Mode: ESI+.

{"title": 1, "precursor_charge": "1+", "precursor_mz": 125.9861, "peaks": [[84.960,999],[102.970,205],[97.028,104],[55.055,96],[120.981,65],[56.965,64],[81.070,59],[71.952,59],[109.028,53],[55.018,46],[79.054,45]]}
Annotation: Probably not a sample metabolite as such: calcium adduct ion, CaC3H4NO2+. RT = 328 s

{"title": 2, "precursor_charge": "1+", "precursor_mz": 349.1974, "peaks": [[349.199,999,"C18H30NaO5+ (precursor)"],[262.252,145],[331.189,56],[275.200,50,"C18H27O2+ (loss of H3NaO3)"],[87.044,49,"C4H7O2+"],[109.101,42,"C8H13+"],[67.054,39,"C5H7+"],[105.070,23,"C8H9+"],[81.070,21,"C6H9+"],[145.101,21,"C11H13+"],[131.086,21,"C10H11+"],[133.101,21,"C10H13+"],[93.070,21,"C7H9+"],[91.054,20,"C7H7+"]]}
Annotation: Best ion formula, uncertain: C18H30NaO5+. This scan alone may not settle the call. RT = 325 s

{"title": 3, "precursor_charge": "1+", "precursor_mz": 365.2299, "peaks": [[365.230,999,"C21H33O5+ (precursor)"],[273.184,121,"C18H25O2+ (loss of C3H8O3)"],[71.086,119,"C5H11+"],[99.080,107,"C6H11O+"],[95.085,97,"C7H11+"],[81.070,92,"C6H9+"],[107.085,88,"C8H11+"],[119.085,82,"C9H11+"],[193.122,78,"C12H17O2+"],[109.101,76,"C8H13+"],[93.070,71,"C7H9+"],[133.101,67,"C10H13+"],[203.052,44],[67.054,39,"C5H7+"]]}
Annotation: Best ion formula, uncertain: C21H33O5+. This scan alone may not settle the call. RT = 321 s

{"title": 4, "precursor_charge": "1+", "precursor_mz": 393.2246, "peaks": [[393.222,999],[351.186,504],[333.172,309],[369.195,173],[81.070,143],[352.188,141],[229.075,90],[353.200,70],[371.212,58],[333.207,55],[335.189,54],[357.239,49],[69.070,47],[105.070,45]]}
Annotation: Best ion formula, uncertain: C20H34NaO6+. This ion alone may not settle the call. RT = 322 s

{"title": 5, "precursor_charge": "1+", "precursor_mz": 371.2788, "peaks": [[81.070,999,"C6H9+"],[95.085,814,"C7H11+"],[67.054,723,"C5H7+"],[109.101,402,"C8H13+"],[113.096,391,"C7H13O+"],[85.101,382,"C6H13+"],[99.080,370,"C6H11O+"],[279.231,336,"C18H31O2+ (loss of C3H8O3)"],[107.086,329,"C8H11+"],[93.070,310,"C7H9+"],[71.086,303,"C5H11+"],[69.070,296,"C5H9+"],[79.054,285,"C6H7+"],[121.101,282,"C9H13+"]]}
Annotation: Ion C21H39O5+, likely [M+H]+ of C21H38O5; structure open. RT = 308 s

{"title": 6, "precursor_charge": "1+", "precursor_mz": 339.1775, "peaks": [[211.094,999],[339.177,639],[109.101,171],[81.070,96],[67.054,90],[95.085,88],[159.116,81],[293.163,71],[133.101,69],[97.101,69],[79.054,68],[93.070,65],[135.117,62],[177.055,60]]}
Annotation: Small ions: 159.116 C12H15+, 135.117 C10H15+, 133.101 C10H13+, 109.101 C8H13+, 97.101 C7H13+, 95.085 C7H11+, 93.070 C7H9+, 81.070 C6H9+, 79.054 C6H7+, 67.054 C5H7+. Ranked ion formulas (unconfirmed): C16H26F3O4+ (88% of fragment height). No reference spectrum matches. RT = 320 s

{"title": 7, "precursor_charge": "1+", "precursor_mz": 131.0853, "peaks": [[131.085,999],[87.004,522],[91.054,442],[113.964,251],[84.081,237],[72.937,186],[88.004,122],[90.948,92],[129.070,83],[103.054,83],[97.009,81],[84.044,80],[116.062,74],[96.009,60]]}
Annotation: Mass differences fit C2H4 to 103.054. Small ions: 129.070 C10H9+, 103.054 C8H7+, 91.054 C7H7+. Commonly read as 91.054 (benzyl or tropylium), though other structures fit. Formula: undetermined. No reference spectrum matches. RT = 329 s

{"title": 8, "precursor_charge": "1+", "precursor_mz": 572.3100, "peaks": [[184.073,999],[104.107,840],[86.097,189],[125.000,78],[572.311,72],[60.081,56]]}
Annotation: Small ions: 104.107 C5H14NO+, 86.097 C5H12N+, 60.081 C3H10N+. Commonly read as 104.107 (choline), though other structures fit. Formula: undetermined. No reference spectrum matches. RT = 313 s

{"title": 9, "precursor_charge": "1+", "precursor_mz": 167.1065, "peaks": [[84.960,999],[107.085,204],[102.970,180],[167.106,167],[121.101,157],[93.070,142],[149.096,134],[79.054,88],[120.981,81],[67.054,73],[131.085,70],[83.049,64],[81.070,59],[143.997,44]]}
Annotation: Ion C10H15O2+, likely [M+H]+ of C10H14O2; structure open. Some main peaks are unassigned, so the spectrum may be mixed. RT = 327 s

{"title": 10, "precursor_charge": "1+", "precursor_mz": 597.3604, "peaks": [[597.361,999,"C30H54NaO10+ (precursor)"],[409.256,281,"C21H38NaO6+"],[353.229,260,"C18H34NaO5+"],[211.094,87,"C9H16NaO4+"],[125.096,69,"C8H13O+"],[285.130,57,"C12H22NaO6+"],[189.112,55,"C9H17O4+"],[267.120,54,"C12H20NaO5+"],[109.101,50,"C8H13+"],[95.085,47,"C7H11+"],[335.218,46,"C18H32NaO4+"],[67.055,43,"C5H7+"],[245.137,21],[354.232,20]]}
Annotation: Ion C30H54NaO10+, likely [M+Na]+ of C30H54O10; structure open. RT = 309 s

{"title": 11, "precursor_charge": "1+", "precursor_mz": 560.3317, "peaks": [[104.107,999,"C5H14NO+"],[501.258,306,"C23H43NaO8P+ (loss of C3H9N)"],[86.096,192,"C5H12N+"],[146.981,153,"C2H5NaO4P+"],[377.266,93,"C21H38NaO4+"],[105.110,69],[502.263,57]]}
Annotation: Probably LPC 18:1;O, C26H52NO8P, as [M+Na]+. RT = 308 s

{"title": 12, "precursor_charge": "1+", "precursor_mz": 329.1718, "peaks": [[329.172,999,"C18H26NaO4+ (precursor)"],[121.101,194,"C9H13+"],[109.101,178,"C8H13+"],[81.070,151,"C6H9+"],[95.085,145,"C7H11+"],[107.086,110,"C8H11+"],[67.054,60,"C5H7+"],[133.101,58,"C10H13+"],[97.101,54,"C7H13+"],[125.096,53,"C8H13O+"],[91.054,53,"C7H7+"],[99.081,52,"C6H11O+"],[105.070,50,"C8H9+"],[71.086,45,"C5H11+"]]}
Annotation: Best ion formula, uncertain: C18H26NaO4+. RT = 311 s

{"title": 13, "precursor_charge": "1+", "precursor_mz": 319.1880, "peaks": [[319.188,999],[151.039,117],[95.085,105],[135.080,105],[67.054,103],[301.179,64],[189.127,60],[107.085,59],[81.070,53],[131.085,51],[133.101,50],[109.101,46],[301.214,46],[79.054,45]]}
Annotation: Small ions: 135.080 C9H11O+, 133.101 C10H13+, 109.101 C8H13+, 107.085 C8H11+, 95.085 C7H11+, 81.070 C6H9+, 79.054 C6H7+, 67.054 C5H7+. Formula: undetermined. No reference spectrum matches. RT = 312 s

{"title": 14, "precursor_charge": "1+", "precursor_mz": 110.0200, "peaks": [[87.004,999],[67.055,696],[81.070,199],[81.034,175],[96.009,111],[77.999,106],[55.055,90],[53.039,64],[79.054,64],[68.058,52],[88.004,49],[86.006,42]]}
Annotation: Formula: undetermined. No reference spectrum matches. RT = 317 s

{"title": 15, "precursor_charge": "1+", "precursor_mz": 147.1166, "peaks": [[147.117,999,"C11H15+ (precursor)"],[123.964,803],[105.070,679,"C8H9+ (loss of C3H6)"],[119.086,660,"C9H11+ (loss of C2H4)"],[119.049,550],[91.054,526,"C7H7+ (loss of C4H8)"],[64.928,182],[124.015,101],[105.954,79],[79.054,63,"C6H7+ (loss of C5H8)"],[67.055,60,"C5H7+ (loss of C6H8)"],[55.055,44,"C4H7+ (loss of C7H8)"],[71.049,43],[130.029,39]]}
Annotation: Best ion formula, uncertain: C11H15+. RT = 309 s

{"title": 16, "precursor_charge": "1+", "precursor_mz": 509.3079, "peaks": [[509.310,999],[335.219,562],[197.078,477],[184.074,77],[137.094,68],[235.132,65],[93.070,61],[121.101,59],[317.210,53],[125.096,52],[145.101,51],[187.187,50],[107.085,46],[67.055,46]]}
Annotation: Small ions: 145.101 C11H13+, 125.096 C8H13O+, 121.101 C9H13+, 107.085 C8H11+, 93.070 C7H9+, 67.055 C5H7+. Formula: undetermined. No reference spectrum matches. RT = 324 s

{"title": 17, "precursor_charge": "1+", "precursor_mz": 1069.5565, "peaks": [[423.362,999,"C30H47O+"],[145.049,859,"C6H9O4+"],[85.028,822,"C4H5O2+"],[127.039,517,"C6H7O3+"],[141.018,403,"C6H5O4+"],[201.164,350,"C15H21+"],[95.085,314,"C7H11+"],[203.179,313,"C15H23+"],[217.195,306,"C16H25+"],[109.101,301,"C8H13+"],[405.351,299,"C30H45+"],[129.055,266,"C6H9O3+"],[177.163,255,"C13H21+"],[71.049,252,"C4H7O+"]]}
Annotation: Likely Soyasaponin bg, CC1=C(O)C(=O)CC(OC2CC(C)(C)CC3C4=CCC5C6(C)CCC(OC7OC(C(=O)O)C(O)C(O)C7OC7OC(CO)C(O)C(O)C7OC7OC(C)C(O)C(O)C7O)C(C)(CO)C6CCC5(C)C4(C)CCC23C)O1 or a close isomer (C54H84O21, [M+H]+). RT = 320 s.
Structure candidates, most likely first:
  Soyasaponin bg, CC1=C(O)C(=O)CC(OC2CC(C)(C)CC3C4=CCC5C6(C)CCC(OC7OC(C(=O)O)C(O)C(O)C7OC7OC(CO)C(O)C(O)C7OC7OC(C)C(O)C(O)C7O)C(C)(CO)C6CCC5(C)C4(C)CCC23C)O1 as [M+H]+, p=0.21
  Primulic acid, CC1OC(OC2C(OC3CCC4(C)C(CCC5(C)C4CC=C4C6CC(C)(C)CCC6(CO)C(O)CC45C)C3(C)C)OC(C(=O)O)C(OC3OC(COC4OC(CO)C(O)C(O)C4O)C(O)C(O)C3O)C2O)C(O)C(O)C1O as [M+H-2H2O]+, p=0.03
  none of these, p=0.76

{"title": 18, "precursor_charge": "1+", "precursor_mz": 263.1614, "peaks": [[263.161,999,"C14H24NaO3+ (precursor)"],[93.070,365,"C7H9+"],[151.112,306,"C10H15O+"],[95.085,277,"C7H11+"],[81.070,269,"C6H9+"],[67.055,252,"C5H7+"],[121.101,229,"C9H13+"],[95.049,199,"C6H7O+"],[109.101,196,"C8H13+"],[107.085,192,"C8H11+"],[57.070,177,"C4H9+"],[147.117,157,"C11H15+"],[119.085,153,"C9H11+"],[105.070,151,"C8H9+"]]}
Annotation: Best ion formula, uncertain: C14H24NaO3+. RT = 331 s

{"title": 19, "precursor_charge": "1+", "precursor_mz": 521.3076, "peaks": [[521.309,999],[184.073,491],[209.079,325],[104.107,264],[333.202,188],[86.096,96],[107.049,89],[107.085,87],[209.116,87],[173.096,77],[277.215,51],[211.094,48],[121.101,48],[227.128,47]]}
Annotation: Small ions: 121.101 C9H13+, 107.085 C8H11+, 107.049 C7H7O+, 104.107 C5H14NO+, 86.096 C5H12N+. Commonly read as 104.107 (choline), though other structures fit. Formula: undetermined. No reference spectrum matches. RT = 316 s

{"title": 20, "precursor_charge": "1+", "precursor_mz": 330.2634, "peaks": [[189.112,999,"C9H17O4+"],[125.096,751,"C8H13O+"],[97.101,638,"C7H13+"],[277.216,501,"C18H29O2+ (loss of 2 H2O + NH3)"],[107.086,340,"C8H11+"],[83.086,242,"C6H11+"],[67.055,225,"C5H7+"],[81.070,211,"C6H9+"],[93.070,171,"C7H9+"],[171.102,169,"C9H15O3+"],[95.085,155,"C7H11+"],[55.055,138,"C4H7+"],[109.101,124,"C8H13+"],[121.101,119,"C9H13+"]]}
Annotation: Ion C18H36NO4+, likely [M+NH4]+ of C18H32O4; structure open. Likely class: Fatty Acyls. RT = 323 s.
Structure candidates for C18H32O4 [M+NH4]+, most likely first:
  9-[(Z)-non-2-enoxy]-9-oxononanoic acid, CCCCCCC=CCOC(=O)CCCCCCCC(=O)O, p=0.49
  none of these, p=0.51

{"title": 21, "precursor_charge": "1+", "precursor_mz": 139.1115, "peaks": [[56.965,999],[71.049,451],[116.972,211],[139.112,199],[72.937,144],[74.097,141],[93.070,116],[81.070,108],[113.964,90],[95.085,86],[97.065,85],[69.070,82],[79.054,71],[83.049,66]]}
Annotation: Ion C9H15O+, likely [M+H]+ of C9H14O; structure open. Some main peaks are unassigned, so the spectrum may be mixed. RT = 327 s

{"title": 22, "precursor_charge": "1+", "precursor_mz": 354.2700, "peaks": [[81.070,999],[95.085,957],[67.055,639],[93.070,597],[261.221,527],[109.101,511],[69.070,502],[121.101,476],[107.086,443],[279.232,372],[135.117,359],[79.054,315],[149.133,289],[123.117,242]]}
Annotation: Small ions: 149.133 C11H17+, 135.117 C10H15+, 123.117 C9H15+, 121.101 C9H13+, 109.101 C8H13+, 107.086 C8H11+, 95.085 C7H11+, 93.070 C7H9+, 81.070 C6H9+, 79.054 C6H7+, 69.070 C5H9+, 67.055 C5H7+. Formula: undetermined. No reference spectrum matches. RT = 318 s

{"title": 23, "precursor_charge": "1+", "precursor_mz": 779.4568, "peaks": [[85.029,999,"C4H5O2+"],[141.018,810,"C6H5O4+"],[439.358,669,"C30H47O2+"],[83.049,523,"C5H7O+"],[111.044,511,"C6H7O2+"],[245.190,433,"C17H25O+"],[421.346,405,"C30H45O+"],[129.055,350,"C6H9O3+"],[95.086,348,"C7H11+"],[219.174,331,"C15H23O+"],[149.133,315,"C11H17+"],[201.163,273,"C15H21+"],[71.049,250,"C4H7O+"],[135.117,235,"C10H15+"]]}
Annotation: Best ion formula, uncertain: C42H67O13+. RT = 313 s

{"title": 24, "precursor_charge": "1+", "precursor_mz": 353.1932, "peaks": [[353.193,999,"C17H30NaO6+ (precursor)"],[211.094,633,"C9H16NaO4+"],[95.085,625,"C7H11+"],[81.070,545,"C6H9+"],[67.054,390,"C5H7+"],[261.221,387],[93.070,296,"C7H9+"],[149.132,251,"C11H17+"],[121.101,250,"C9H13+"],[107.085,224,"C8H11+"],[135.117,222,"C10H15+"],[109.101,199,"C8H13+"],[69.070,142,"C5H9+"],[133.101,142,"C10H13+"]]}
Annotation: Best ion formula, uncertain: C17H30NaO6+. The call may need more than this one scan. RT = 325 s

{"title": 25, "precursor_charge": "1+", "precursor_mz": 483.3309, "peaks": [[277.215,999,"C18H29O2+"],[295.226,894,"C18H31O3+"],[97.101,709,"C7H13+"],[125.096,526,"C8H13O+"],[95.085,481,"C7H11+"],[81.070,433,"C6H9+"],[189.112,424,"C9H17O4+"],[93.070,406,"C7H9+"],[107.085,404,"C8H11+"],[137.096,382,"C9H13O+"],[119.085,373,"C9H11+"],[67.055,370,"C5H7+"],[83.085,319,"C6H11+"],[109.101,315,"C8H13+"]]}
Annotation: Best ion formula, uncertain: C27H47O7+. This ion alone may not settle the call. RT = 326 s

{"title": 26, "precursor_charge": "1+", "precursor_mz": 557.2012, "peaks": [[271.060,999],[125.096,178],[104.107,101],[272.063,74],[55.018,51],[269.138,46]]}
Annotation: Small ions: 125.096 C8H13O+, 104.107 C5H14NO+, 55.018 C3H3O+. Formula: undetermined. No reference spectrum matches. RT = 311 s

{"title": 27, "precursor_charge": "1+", "precursor_mz": 795.4522, "peaks": [[141.018,999,"C6H5O4+"],[439.357,730,"C30H47O2+"],[421.346,508,"C30H45O+"],[245.190,438,"C17H25O+"],[95.086,356,"C7H11+"],[85.028,315,"C4H5O2+"],[201.163,275,"C15H21+"],[163.060,271,"C6H11O5+"],[215.179,240,"C16H23+"],[149.132,237,"C11H17+"],[219.174,227,"C15H23O+"],[135.117,220,"C10H15+"],[145.049,212,"C6H9O4+"],[91.039,208,"C3H7O3+"]]}
Annotation: Ion C42H67O14+, likely [M+H]+ of C42H66O14; structure open. Likely class: Prenol lipids. RT = 314 s.
Structure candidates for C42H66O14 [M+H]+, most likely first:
  CC1(C)CC(=O)C2(C)CCC3(C)C(=CCC4C5(C)CCC(OC6OC(C(=O)O)C(O)C(O)C6OC6OC(CO)C(O)C(O)C6O)C(C)(CO)C5CCC43C)C2C1, p=0.14
  none of these, p=0.86

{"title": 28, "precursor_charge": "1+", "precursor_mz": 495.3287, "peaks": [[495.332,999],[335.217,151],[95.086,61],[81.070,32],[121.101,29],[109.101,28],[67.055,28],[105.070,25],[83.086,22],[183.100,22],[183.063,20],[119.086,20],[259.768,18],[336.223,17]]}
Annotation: Small ions: 121.101 C9H13+, 119.086 C9H11+, 109.101 C8H13+, 105.070 C8H9+, 95.086 C7H11+, 83.086 C6H11+, 81.070 C6H9+, 67.055 C5H7+. Formula: undetermined. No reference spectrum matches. RT = 318 s

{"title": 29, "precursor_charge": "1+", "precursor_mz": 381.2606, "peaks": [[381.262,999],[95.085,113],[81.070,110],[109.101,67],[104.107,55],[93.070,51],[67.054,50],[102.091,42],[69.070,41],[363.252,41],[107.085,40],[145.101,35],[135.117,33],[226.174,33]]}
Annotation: Small ions: 145.101 C11H13+, 135.117 C10H15+, 109.101 C8H13+, 107.085 C8H11+, 104.107 C5H14NO+, 102.091 C5H12NO+, 95.085 C7H11+, 93.070 C7H9+, 81.070 C6H9+, 69.070 C5H9+, 67.054 C5H7+. Commonly read as 104.107 (choline), though other structures fit. Formula: undetermined. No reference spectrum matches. RT = 329 s

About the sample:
Source given for the study: C57BL/6N
Mass spectrometer: Q Exactive
Study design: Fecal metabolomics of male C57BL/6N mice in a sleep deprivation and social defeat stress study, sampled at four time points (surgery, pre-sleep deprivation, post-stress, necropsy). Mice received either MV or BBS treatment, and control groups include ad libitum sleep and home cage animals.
Latitude and longitude as deposited: 42.06 N, 87.67 W
Time: surgery
Method: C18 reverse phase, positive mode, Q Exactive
Extract: methanol-water (1:1)
Material: control food
Title: ONR Primary - Stool
